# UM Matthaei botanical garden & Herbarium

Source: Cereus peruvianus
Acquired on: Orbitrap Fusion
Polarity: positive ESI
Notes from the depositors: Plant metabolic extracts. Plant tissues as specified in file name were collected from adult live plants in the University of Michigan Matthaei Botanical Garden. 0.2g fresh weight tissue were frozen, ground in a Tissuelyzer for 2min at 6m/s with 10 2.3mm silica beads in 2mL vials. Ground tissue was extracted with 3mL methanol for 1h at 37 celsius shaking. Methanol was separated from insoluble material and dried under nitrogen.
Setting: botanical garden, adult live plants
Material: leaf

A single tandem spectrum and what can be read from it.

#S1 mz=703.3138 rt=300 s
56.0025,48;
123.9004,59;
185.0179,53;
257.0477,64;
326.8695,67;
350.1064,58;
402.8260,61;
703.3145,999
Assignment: The ion is C31H52NaO16+. This ion alone may not settle the call.
